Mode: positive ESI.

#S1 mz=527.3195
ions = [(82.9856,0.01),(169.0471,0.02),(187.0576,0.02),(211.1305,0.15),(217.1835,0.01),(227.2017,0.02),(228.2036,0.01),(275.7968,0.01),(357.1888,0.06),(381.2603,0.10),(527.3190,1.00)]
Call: [M+Na]+ of C26H48O9; a weak lead is Rha-C10-C10, CCCCCCCC(CC(=O)O)OC(=O)CC(CCCCCCC)OC1OC(C)C(O)C(O)C1O or something close to it. Likely class: Fatty Acyls. RT = 7.9 min.
Fragment ions: 527.3190 = C26H48NaO9+ (precursor); 381.2603 = C20H38NaO5+; 357.1888 = C16H30NaO7+; 211.1305 = C10H20NaO3+; 187.0576 = C6H12NaO5+; 169.0471 = C6H10NaO4+
Chance of each structure for C26H48O9 [M+Na]+: 0.51 Rha-C10-C10, CCCCCCCC(CC(=O)O)OC(=O)CC(CCCCCCC)OC1OC(C)C(O)C(O)C1O; 0.04 CCCCCCCCCCCC(CC(=O)OC(CCC)CC(=O)O)OC1OC(C)C(O)C(O)C1O; 0.03 CCCCCCCCC(OC(=O)CC(CCCCCCC)OC1OC(C)C(O)C(O)C1O)C(=O)O; 0.42 something else

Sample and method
Organism: Pseudomonas aeruginosa
Mass spectrometer: Q Exactive
Preparation in this study: Overnight LB cultures extracted with ethyl acetate then methanol, methanol, or ethanol; Q Exactive with Vanquish UHPLC, C18 column, positive mode, water/acetonitrile with 0.1% formic acid, data-dependent MS/MS.
This injection: extract: methanol; health: cystic fibrosis clinical isolate; strain: isolate VVP68; material: culture; medium: Lysogeny Broth (LB)
Title: P aeruginosa specialized metabolome
Keywords: cystic fibrosis, pseudomonas
